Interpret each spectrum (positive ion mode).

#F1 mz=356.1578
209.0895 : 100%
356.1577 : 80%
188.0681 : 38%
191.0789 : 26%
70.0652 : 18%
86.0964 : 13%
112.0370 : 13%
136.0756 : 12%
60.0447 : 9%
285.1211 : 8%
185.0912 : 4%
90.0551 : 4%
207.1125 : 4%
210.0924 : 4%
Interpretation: Tentatively Ala-Pro-Phe, CC(N)C(=O)N1CCCC1C(=O)NC(Cc1ccccc1)C(=O)O or a related isomer (C17H23N3O4, [M+Na]+). This ion alone may not settle the call. Confidence 0.68. Eluted at 180 s.
Annotated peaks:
  356.1577: C17H23N3NaO4+ (precursor)
  285.1211: C14H18N2NaO3+ (loss of C3H5NO)
  209.0895: C8H14N2NaO3+ (loss of C9H9NO)
  207.1125: C11H15N2O2+ (loss of C6H8NNaO2)
  191.0789: C8H12N2NaO2+ (loss of C9H11NO2)
  188.0681: C9H11NNaO2+ (loss of C8H12N2O2)
  185.0912: C8H13N2O3+ (loss of C9H10NNaO)
  136.0756: C8H10NO+
  112.0370: C3H7NNaO2+
  90.0551: C3H8NO2+
  86.0964: C5H12N+
  70.0652: C4H8N+
  60.0447: C2H6NO+

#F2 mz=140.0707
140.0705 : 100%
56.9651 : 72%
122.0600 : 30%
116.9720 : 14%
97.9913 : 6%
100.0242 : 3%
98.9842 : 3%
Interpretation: C7H10NO2+; most likely C7H9NO2 as [M+H]+. No structure assigned. Eluted at 165 s.

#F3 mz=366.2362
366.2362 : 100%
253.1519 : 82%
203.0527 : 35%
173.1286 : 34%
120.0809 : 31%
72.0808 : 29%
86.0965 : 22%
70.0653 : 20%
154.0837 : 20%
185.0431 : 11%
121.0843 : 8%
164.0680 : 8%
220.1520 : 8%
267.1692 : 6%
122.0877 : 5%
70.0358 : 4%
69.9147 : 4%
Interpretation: C17H33N3NaO4+; most likely C17H33N3O4 as [M+Na]+. No structure assigned. This scan alone may not settle the call. Confidence 0.88. Eluted at 202 s.
Annotated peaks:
  366.2362: C17H33N3NaO4+ (precursor)
  253.1519: C11H22N2NaO3+ (loss of C6H11NO)
  173.1286: C8H17N2O2+ (loss of C9H16NNaO2)
  164.0680: C7H11NNaO2+
  154.0837: C6H13NNaO2+
  120.0809: C8H10N+
  86.0965: C5H12N+
  72.0808: C4H10N+
  70.0653: C4H8N+

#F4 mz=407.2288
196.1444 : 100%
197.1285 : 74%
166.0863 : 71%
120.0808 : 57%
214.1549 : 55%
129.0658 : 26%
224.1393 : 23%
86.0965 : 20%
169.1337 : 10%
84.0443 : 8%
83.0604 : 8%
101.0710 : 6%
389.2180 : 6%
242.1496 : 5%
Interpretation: Tentatively Gln-Leu-Phe, CC(C)CC(NC(=O)C(N)CCC(N)=O)C(=O)NC(Cc1ccccc1)C(=O)O or a related isomer (C20H30N4O5, [M+H]+). Class: Polypeptides. Confidence 0.52. Eluted at 197 s.
Annotated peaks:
  389.2180: C20H29N4O4+ (loss of H2O)
  242.1496: C11H20N3O3+ (loss of C9H11NO2)
  224.1393: C11H18N3O2+ (loss of C9H13NO3)
  214.1549: C10H20N3O2+ (loss of C10H11NO3)
  197.1285: C10H17N2O2+
  196.1444: C10H18N3O+
  169.1337: C9H17N2O+
  166.0863: C9H12NO2+
  129.0658: C5H9N2O2+
  120.0808: C8H10N+
  101.0710: C4H9N2O+
  86.0965: C5H12N+
  84.0443: C4H6NO+
  83.0604: C4H7N2+
Chance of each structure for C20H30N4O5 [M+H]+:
  0.43 Gln-Leu-Phe, CC(C)CC(NC(=O)C(N)CCC(N)=O)C(=O)NC(Cc1ccccc1)C(=O)O
  0.12 Gln-Ile-Phe, CCC(C)C(NC(=O)C(N)CCC(N)=O)C(=O)NC(Cc1ccccc1)C(=O)O
  0.45 other

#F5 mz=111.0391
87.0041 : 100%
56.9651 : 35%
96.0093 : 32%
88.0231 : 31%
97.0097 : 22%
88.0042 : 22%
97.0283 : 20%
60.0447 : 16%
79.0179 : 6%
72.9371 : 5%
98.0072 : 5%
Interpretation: Low-mass fragments fit 60.0447 C2H6NO+. No confident formula. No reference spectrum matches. Eluted at 249 s.

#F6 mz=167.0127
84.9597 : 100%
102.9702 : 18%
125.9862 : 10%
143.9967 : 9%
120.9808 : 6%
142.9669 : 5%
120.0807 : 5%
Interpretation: Reads as inorganic or metal-containing ion. Confidence 0.80. Eluted at 200 s.

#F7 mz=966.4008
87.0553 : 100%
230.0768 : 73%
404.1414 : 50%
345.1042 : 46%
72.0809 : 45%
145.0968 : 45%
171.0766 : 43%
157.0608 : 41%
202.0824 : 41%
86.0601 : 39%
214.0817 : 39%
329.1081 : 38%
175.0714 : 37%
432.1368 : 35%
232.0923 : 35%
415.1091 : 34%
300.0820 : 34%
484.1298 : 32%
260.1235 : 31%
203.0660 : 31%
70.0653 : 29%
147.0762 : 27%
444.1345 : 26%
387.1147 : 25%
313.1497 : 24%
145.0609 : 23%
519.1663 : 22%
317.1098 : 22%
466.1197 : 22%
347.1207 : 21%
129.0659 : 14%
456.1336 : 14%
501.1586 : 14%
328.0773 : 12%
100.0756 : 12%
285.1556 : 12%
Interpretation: Low-mass fragments fit 171.0766 C7H11N2O3+, 157.0608 C6H9N2O3+, 147.0762 C5H11N2O3+, 145.0968 C6H13N2O2+, 145.0609 C5H9N2O3+, 129.0659 C5H9N2O2+, 100.0756 C5H10NO+, 87.0553 C3H7N2O+, 86.0601 C4H8NO+, 72.0809 C4H10N+, 70.0653 C4H8N+. Possible markers: 70.0653 (proline immonium). No confident formula. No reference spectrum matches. Eluted at 157 s.

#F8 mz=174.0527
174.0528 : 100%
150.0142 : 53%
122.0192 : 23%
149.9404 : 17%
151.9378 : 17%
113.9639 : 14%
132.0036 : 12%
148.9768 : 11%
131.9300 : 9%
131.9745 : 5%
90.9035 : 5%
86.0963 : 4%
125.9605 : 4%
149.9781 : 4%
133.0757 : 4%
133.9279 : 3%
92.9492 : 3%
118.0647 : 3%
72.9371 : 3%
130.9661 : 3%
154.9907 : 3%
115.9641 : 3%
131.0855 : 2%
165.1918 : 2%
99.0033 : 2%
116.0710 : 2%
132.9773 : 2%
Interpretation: The ion is C8H9NNaO2+. This ion alone may not settle the call. Much of the strong signal is not assigned to this ion. Eluted at 206 s.

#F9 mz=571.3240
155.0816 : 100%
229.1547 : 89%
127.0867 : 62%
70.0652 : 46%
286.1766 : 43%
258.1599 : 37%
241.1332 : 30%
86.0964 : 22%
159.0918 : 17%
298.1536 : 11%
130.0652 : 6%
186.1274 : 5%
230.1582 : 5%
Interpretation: Low-mass fragments fit 159.0918 C10H11N2+, 155.0816 C7H11N2O2+, 130.0652 C9H8N+, 127.0867 C6H11N2O+, 86.0964 C5H12N+, 70.0652 C4H8N+. Possible markers: 159.0918 (tryptophan immonium), 86.0964 (leucine or isoleucine immonium), 70.0652 (proline immonium). Tentative formulas, best first: C29H43N6O6+ (score 0.16, explains 89%). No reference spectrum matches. Eluted at 222 s.

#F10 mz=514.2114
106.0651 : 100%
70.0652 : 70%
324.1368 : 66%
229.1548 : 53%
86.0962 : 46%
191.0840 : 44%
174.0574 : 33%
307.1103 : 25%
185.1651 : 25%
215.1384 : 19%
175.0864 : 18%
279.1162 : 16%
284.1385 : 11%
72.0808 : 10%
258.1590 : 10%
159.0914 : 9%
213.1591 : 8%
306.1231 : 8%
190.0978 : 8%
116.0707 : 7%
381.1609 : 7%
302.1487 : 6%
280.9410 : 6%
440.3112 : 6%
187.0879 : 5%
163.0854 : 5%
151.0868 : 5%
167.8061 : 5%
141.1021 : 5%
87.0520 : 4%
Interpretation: C25H32N5O5S+; most likely C25H31N5O5S as [M+H]+. No structure assigned. Confidence 0.73. Eluted at 227 s.
Annotated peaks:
  324.1368: C15H22N3O3S+ (loss of C10H10N2O2)
  307.1103: C15H19N2O3S+
  229.1548: C11H21N2O3+
  215.1384: C10H19N2O3+
  213.1591: C11H21N2O2+
  191.0840: C7H15N2O2S+
  190.0978: C10H12N3O+
  185.1651: C10H21N2O+
  175.0864: C10H11N2O+
  174.0574: C7H12NO2S+
  159.0914: C10H11N2+
  151.0868: C8H11N2O+
  141.1021: C7H13N2O+
  116.0707: C5H10NO2+
  106.0651: C7H8N+
  86.0962: C5H12N+
  72.0808: C4H10N+
  70.0652: C4H8N+

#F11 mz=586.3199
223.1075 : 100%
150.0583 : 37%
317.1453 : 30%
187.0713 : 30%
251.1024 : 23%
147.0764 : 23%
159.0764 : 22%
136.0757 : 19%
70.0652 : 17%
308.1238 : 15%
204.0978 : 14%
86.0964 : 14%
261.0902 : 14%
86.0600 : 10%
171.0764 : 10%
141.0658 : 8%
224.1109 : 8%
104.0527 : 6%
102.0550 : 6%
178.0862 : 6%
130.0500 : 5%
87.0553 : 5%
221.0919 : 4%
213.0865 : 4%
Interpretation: Tentative composition C25H44N7O9+. Class: Polypeptides. This scan alone may not settle the call. Confidence 0.88. Eluted at 160 s.
Annotated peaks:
  317.1453: C12H21N4O6+
  308.1238: C14H18N3O5+
  261.0902: C18H13O2+
  251.1024: C12H15N2O4+
  223.1075: C11H15N2O3+
  221.0919: C11H13N2O3+
  213.0865: C9H13N2O4+
  204.0978: C7H14N3O4+
  187.0713: C7H11N2O4+
  178.0862: C10H12NO2+
  171.0764: C7H11N2O3+
  159.0764: C6H11N2O3+
  147.0764: C5H11N2O3+
  141.0658: C6H9N2O2+
  136.0757: C8H10NO+
  130.0500: C5H8NO3+
  102.0550: C4H8NO2+
  87.0553: C3H7N2O+
  86.0964: C5H12N+
  86.0600: C4H8NO+
  70.0652: C4H8N+

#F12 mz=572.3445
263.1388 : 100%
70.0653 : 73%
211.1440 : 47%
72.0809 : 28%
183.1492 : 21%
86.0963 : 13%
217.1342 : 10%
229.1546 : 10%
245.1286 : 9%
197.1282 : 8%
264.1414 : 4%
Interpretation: The ion is C30H46N5O6+. This scan alone may not settle the call. Confidence 0.97. Eluted at 230 s.
Annotated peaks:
  263.1388: C14H19N2O3+
  245.1286: C14H17N2O2+
  229.1546: C11H21N2O3+
  217.1342: C13H17N2O+
  211.1440: C11H19N2O2+
  197.1282: C10H17N2O2+
  183.1492: C10H19N2O+
  86.0963: C5H12N+
  72.0809: C4H10N+
  70.0653: C4H8N+

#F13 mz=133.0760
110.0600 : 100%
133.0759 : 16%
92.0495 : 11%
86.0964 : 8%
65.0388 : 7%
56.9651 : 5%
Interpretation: Tentative composition C8H9N2+. The call may need more than this one scan. Much of the strong signal is not assigned to this ion. Eluted at 207 s.

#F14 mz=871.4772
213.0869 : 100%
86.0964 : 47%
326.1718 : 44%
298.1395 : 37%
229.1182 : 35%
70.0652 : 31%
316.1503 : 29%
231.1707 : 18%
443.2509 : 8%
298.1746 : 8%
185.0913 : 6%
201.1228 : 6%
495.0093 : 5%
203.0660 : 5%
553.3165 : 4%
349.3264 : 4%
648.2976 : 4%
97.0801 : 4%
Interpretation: Low-mass fragments fit 86.0964 C5H12N+, 70.0652 C4H8N+. Possible markers: 86.0964 (leucine or isoleucine immonium), 70.0652 (proline immonium). No confident formula. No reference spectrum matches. Eluted at 225 s.

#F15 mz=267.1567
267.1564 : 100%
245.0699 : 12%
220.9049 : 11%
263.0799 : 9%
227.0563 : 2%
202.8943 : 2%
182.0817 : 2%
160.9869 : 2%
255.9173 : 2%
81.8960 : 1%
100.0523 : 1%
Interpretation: The ion is C13H24NaO4+. This ion alone may not settle the call. Eluted at 233 s.

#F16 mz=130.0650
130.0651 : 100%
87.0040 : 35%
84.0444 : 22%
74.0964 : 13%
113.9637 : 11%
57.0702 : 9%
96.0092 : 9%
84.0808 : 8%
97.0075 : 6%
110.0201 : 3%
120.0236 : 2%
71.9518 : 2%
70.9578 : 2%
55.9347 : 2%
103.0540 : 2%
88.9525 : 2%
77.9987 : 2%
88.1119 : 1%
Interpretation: Tentative composition C9H8N+. May be an in-source fragment. Eluted at 214 s.

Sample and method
Organism listed for the study: Mammalia
MS platform: Q Exactive
Material: in vitro digested food
Extract: 50% methanol
Method: LC-MS/MS, Q Exactive, DDA
Dataset: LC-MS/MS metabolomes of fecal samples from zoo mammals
Tags: Feces
